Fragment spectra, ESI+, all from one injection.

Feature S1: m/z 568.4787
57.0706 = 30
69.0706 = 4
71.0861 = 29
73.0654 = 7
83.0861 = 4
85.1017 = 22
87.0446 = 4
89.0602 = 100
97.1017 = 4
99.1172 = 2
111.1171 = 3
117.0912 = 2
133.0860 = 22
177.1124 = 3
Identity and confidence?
Small ions: 89.0602 C4H9O2+, 85.1017 C6H13+, 73.0654 C4H9O+, 71.0861 C5H11+. Possible markers: 89.0602 (polyethylene glycol unit). Formula: undetermined. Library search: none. RT = 490 s

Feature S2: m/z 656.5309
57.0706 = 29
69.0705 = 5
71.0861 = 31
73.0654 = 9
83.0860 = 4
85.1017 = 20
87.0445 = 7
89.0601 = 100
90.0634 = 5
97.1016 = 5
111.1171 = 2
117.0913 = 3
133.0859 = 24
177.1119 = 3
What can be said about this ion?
Small ions: 89.0601 C4H9O2+, 87.0445 C4H7O2+, 85.1017 C6H13+, 73.0654 C4H9O+, 71.0861 C5H11+. Possible markers: 89.0601 (polyethylene glycol unit). Formula: undetermined. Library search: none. RT = 488 s

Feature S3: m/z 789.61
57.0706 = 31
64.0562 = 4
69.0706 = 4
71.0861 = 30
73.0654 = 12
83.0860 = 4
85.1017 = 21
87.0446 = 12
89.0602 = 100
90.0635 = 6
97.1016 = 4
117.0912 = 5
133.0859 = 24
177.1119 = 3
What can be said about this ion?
Likely formula C40H82O13 ([M+NH4]+, ion C40H86NO13+). What was isolated is the M+1 isotope of that ion. Confidence 0.83. RT = 486 s

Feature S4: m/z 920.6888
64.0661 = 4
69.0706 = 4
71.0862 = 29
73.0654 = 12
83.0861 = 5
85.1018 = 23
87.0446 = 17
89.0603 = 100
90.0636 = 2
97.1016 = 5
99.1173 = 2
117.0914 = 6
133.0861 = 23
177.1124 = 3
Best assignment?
Small ions: 117.0914 C6H13O2+, 89.0603 C4H9O2+, 87.0446 C4H7O2+, 85.1018 C6H13+, 73.0654 C4H9O+, 71.0862 C5H11+. Possible markers: 89.0603 (polyethylene glycol unit). Formula: undetermined. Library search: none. RT = 483 s

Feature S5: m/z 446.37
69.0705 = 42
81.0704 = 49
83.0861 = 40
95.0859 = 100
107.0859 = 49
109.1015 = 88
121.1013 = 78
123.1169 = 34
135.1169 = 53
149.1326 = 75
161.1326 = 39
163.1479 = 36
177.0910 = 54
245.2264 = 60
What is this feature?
Ion formula probably C29H49O3+. What was isolated is the M+1 isotope of that ion. Confidence 0.87. RT = 476 s

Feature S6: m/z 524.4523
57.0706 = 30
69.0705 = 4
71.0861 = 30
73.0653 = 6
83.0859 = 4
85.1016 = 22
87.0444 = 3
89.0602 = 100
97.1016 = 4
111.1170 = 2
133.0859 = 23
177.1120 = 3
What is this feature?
Small ions: 89.0602 C4H9O2+, 85.1016 C6H13+, 73.0653 C4H9O+, 71.0861 C5H11+. Possible markers: 89.0602 (polyethylene glycol unit). Formula: undetermined. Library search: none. RT = 490 s

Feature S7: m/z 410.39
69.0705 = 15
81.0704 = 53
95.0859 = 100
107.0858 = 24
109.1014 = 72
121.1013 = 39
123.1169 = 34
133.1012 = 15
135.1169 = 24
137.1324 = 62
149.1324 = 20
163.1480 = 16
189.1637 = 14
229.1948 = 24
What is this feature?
Small ions: 163.1480 C12H19+, 149.1324 C11H17+, 137.1324 C10H17+, 135.1169 C10H15+, 123.1169 C9H15+, 109.1014 C8H13+, 107.0858 C8H11+, 95.0859 C7H11+, 81.0704 C6H9+, 69.0705 C5H9+. Formula: undetermined. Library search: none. RT = 487 s

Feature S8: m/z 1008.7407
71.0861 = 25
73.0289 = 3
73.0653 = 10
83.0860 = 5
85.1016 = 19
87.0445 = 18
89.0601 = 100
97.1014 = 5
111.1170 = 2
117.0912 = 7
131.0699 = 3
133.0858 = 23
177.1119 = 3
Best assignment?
Small ions: 117.0912 C6H13O2+, 89.0601 C4H9O2+, 87.0445 C4H7O2+, 85.1016 C6H13+, 83.0860 C6H11+, 73.0653 C4H9O+, 71.0861 C5H11+. Possible markers: 89.0601 (polyethylene glycol unit). Formula: undetermined. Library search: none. RT = 482 s

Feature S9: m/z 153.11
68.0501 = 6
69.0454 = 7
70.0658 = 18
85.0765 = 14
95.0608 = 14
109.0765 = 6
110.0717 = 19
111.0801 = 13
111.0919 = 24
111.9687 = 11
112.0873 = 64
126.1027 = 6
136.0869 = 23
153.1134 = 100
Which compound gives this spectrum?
Small ions: 85.0765 C4H9N2+, 70.0658 C4H8N+. Possible markers: 70.0658 (proline immonium). Formula: undetermined. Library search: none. RT = 477 s

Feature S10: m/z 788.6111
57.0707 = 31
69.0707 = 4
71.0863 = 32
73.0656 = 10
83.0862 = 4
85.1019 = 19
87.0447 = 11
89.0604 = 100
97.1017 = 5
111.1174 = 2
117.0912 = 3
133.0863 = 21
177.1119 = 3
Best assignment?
Small ions: 89.0604 C4H9O2+, 87.0447 C4H7O2+, 85.1019 C6H13+. Possible markers: 89.0604 (polyethylene glycol unit). Formula: undetermined. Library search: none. RT = 485 s

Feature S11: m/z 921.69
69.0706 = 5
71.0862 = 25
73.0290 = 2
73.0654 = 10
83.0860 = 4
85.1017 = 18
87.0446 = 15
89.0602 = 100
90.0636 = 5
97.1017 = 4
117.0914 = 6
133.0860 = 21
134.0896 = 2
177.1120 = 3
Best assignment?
Tentatively CCCCCCCCCCCCCCCCOCCOCCOCCOCCOCCOCCOCCOCCOCCOCCOCCOCCOCCOCCOCCO or a related isomer (C46H94O16, [M+NH4]+). What was isolated is the M+1 isotope of that ion. Confidence 0.68. RT = 484 s

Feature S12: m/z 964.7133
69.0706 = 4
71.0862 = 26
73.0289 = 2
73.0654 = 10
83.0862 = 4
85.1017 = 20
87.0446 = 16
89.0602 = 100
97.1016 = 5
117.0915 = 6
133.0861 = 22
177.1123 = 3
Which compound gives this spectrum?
Small ions: 117.0915 C6H13O2+, 89.0602 C4H9O2+, 87.0446 C4H7O2+, 85.1017 C6H13+, 73.0654 C4H9O+, 71.0862 C5H11+. Possible markers: 89.0602 (polyethylene glycol unit). Formula: undetermined. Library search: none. RT = 482 s

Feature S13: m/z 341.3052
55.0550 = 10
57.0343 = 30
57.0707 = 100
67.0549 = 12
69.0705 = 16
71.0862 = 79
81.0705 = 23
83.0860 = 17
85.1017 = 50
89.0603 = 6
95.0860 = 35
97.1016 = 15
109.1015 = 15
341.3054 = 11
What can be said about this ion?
Small ions: 109.1015 C8H13+, 97.1016 C7H13+, 95.0860 C7H11+, 89.0603 C4H9O2+, 85.1017 C6H13+, 83.0860 C6H11+, 81.0705 C6H9+, 71.0862 C5H11+, 69.0705 C5H9+. Formula: undetermined. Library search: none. RT = 483 s

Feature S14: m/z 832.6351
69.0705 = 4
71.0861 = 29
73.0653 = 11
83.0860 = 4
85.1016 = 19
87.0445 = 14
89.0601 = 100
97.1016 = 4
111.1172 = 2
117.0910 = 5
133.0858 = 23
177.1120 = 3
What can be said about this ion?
Small ions: 117.0910 C6H13O2+, 89.0601 C4H9O2+, 87.0445 C4H7O2+, 85.1016 C6H13+, 73.0653 C4H9O+, 71.0861 C5H11+. Possible markers: 89.0601 (polyethylene glycol unit). Formula: undetermined. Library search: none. RT = 484 s

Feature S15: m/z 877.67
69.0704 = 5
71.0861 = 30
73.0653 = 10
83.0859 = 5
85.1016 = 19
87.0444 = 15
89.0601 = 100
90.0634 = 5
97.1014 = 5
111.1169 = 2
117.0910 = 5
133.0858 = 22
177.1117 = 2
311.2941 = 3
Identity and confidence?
Small ions: 117.0910 C6H13O2+, 97.1014 C7H13+, 89.0601 C4H9O2+, 87.0444 C4H7O2+, 85.1016 C6H13+, 73.0653 C4H9O+, 71.0861 C5H11+, 69.0704 C5H9+. Possible markers: 89.0601 (polyethylene glycol unit). Formula: undetermined. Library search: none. RT = 484 s

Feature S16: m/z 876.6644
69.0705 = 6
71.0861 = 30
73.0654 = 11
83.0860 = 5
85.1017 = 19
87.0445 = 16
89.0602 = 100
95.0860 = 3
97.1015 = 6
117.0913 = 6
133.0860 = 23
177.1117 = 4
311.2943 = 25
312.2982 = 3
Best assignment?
Small ions: 117.0913 C6H13O2+, 97.1015 C7H13+, 89.0602 C4H9O2+, 87.0445 C4H7O2+, 85.1017 C6H13+, 73.0654 C4H9O+, 71.0861 C5H11+, 69.0705 C5H9+. Possible markers: 89.0602 (polyethylene glycol unit). Formula: undetermined. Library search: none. RT = 488 s

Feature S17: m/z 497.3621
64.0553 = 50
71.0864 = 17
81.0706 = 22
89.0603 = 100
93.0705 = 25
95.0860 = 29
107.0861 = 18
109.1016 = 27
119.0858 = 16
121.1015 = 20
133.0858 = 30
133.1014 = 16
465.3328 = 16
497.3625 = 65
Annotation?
Small ions: 119.0858 C9H11+, 109.1016 C8H13+, 107.0861 C8H11+, 95.0860 C7H11+, 93.0705 C7H9+, 89.0603 C4H9O2+, 81.0706 C6H9+. Possible markers: 89.0603 (polyethylene glycol unit). Formula: undetermined. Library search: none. RT = 478 s

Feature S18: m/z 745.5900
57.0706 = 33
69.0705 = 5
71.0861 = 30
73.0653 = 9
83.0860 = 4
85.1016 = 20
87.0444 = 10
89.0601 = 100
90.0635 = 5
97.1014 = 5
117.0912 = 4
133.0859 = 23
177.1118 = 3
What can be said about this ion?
Small ions: 89.0601 C4H9O2+, 87.0444 C4H7O2+, 85.1016 C6H13+, 73.0653 C4H9O+, 71.0861 C5H11+. Possible markers: 89.0601 (polyethylene glycol unit). Formula: undetermined. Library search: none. RT = 487 s

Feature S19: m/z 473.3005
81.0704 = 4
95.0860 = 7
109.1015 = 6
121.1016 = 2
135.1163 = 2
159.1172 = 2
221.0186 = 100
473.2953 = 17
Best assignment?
Small ions: 109.1015 C8H13+, 95.0860 C7H11+. Formula: undetermined. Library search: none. RT = 474 s

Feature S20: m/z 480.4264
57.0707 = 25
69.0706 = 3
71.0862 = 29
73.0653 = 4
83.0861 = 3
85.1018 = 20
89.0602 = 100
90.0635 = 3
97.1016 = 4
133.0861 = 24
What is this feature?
Small ions: 89.0602 C4H9O2+, 85.1018 C6H13+, 71.0862 C5H11+. Possible markers: 89.0602 (polyethylene glycol unit). Formula: undetermined. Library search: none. RT = 491 s

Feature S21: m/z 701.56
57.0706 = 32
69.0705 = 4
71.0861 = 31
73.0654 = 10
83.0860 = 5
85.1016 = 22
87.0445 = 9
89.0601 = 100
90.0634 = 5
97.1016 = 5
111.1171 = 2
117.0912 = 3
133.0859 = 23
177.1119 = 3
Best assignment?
Likely formula C36H74O11 ([M+NH4]+, ion C36H78NO11+). What was isolated is the M+1 isotope of that ion. Confidence 0.88. RT = 487 s

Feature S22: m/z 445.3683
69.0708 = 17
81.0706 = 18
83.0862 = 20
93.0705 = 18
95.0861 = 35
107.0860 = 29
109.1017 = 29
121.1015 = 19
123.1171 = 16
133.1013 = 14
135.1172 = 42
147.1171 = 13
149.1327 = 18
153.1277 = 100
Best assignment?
Small ions: 153.1277 C10H17O+, 149.1327 C11H17+, 147.1171 C11H15+, 135.1172 C10H15+, 123.1171 C9H15+, 109.1017 C8H13+, 107.0860 C8H11+, 95.0861 C7H11+, 93.0705 C7H9+, 83.0862 C6H11+. Formula: undetermined. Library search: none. RT = 478 s

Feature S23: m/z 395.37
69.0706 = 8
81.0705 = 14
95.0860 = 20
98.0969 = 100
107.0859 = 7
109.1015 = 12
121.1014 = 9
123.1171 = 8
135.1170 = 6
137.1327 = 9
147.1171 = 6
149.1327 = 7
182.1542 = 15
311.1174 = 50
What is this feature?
Small ions: 149.1327 C11H17+, 147.1171 C11H15+, 137.1327 C10H17+, 135.1170 C10H15+, 123.1171 C9H15+, 109.1015 C8H13+, 107.0859 C8H11+, 98.0969 C6H12N+, 95.0860 C7H11+, 81.0705 C6H9+, 69.0706 C5H9+. Formula: undetermined. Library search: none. RT = 474 s

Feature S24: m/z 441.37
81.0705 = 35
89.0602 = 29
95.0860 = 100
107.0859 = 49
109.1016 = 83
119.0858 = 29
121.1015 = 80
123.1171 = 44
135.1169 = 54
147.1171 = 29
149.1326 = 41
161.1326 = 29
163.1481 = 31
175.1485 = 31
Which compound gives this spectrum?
Small ions: 163.1481 C12H19+, 161.1326 C12H17+, 149.1326 C11H17+, 147.1171 C11H15+, 135.1169 C10H15+, 123.1171 C9H15+, 119.0858 C9H11+, 109.1016 C8H13+, 107.0859 C8H11+, 95.0860 C7H11+, 89.0602 C4H9O2+, 81.0705 C6H9+. Possible markers: 89.0602 (polyethylene glycol unit). Formula: undetermined. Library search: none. RT = 484 s

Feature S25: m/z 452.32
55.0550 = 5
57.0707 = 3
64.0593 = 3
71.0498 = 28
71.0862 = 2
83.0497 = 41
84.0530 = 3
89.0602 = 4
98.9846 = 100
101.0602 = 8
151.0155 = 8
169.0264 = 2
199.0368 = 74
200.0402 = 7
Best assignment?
Small ions: 101.0602 C5H9O2+, 83.0497 C5H7O+, 71.0498 C4H7O+. Formula: undetermined. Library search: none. RT = 475 s

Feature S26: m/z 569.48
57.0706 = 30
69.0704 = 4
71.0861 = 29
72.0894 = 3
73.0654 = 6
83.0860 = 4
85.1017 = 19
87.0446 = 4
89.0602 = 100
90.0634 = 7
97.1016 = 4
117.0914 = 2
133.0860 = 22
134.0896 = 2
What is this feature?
Tentatively CCCCCCCCCCCCOCCOCCOCCOCCOCCOCCOCCOCCCC or a related isomer (C30H62O8, [M+NH4]+). Likely class: Organooxygen compounds. What was isolated is the M+1 isotope of that ion. Confidence 0.52. RT = 491 s

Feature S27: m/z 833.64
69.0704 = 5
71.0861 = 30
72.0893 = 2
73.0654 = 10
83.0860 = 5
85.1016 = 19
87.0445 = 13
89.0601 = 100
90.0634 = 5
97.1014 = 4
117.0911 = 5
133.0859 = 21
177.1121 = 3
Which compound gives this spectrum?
Tentatively CCCCCCCCCCCCCCCCOCCOCCOCCOCCOCCOCCOCCOCCOCCOCCOCCOCCOCCO or a related isomer (C42H86O14, [M+NH4]+). What was isolated is the M+1 isotope of that ion. Confidence 0.51. RT = 485 s

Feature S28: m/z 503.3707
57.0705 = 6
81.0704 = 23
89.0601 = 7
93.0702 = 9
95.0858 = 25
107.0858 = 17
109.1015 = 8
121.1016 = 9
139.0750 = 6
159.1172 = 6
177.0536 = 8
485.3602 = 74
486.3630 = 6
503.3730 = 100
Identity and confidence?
Small ions: 159.1172 C12H15+, 109.1015 C8H13+, 107.0858 C8H11+, 95.0858 C7H11+, 93.0702 C7H9+, 89.0601 C4H9O2+, 81.0704 C6H9+, 57.0705 C4H9+. Formula: undetermined. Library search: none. RT = 477 s

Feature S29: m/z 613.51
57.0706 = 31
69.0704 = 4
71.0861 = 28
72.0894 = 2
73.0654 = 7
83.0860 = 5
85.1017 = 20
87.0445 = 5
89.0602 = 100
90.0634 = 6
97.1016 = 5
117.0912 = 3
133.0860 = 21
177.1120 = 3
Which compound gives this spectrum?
Tentatively CCCCCCCCCCCCCCCCOCCOCCOCCOCCOCCOCCOCCOCCO or a related isomer (C32H66O9, [M+NH4]+). What was isolated is the M+1 isotope of that ion. Confidence 0.50. RT = 489 s

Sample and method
Species: Euphorbiaceae
Instrument: Q-Exactive Plus
Preparation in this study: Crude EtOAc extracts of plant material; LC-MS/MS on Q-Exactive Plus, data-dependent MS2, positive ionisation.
Method: Q-Exactive Plus, ddMS2, positive mode
Setting: New Caledonia
Extract: ethyl acetate
Material: plant crude extract
Study: New Caledonian Euphorbiaceae part2
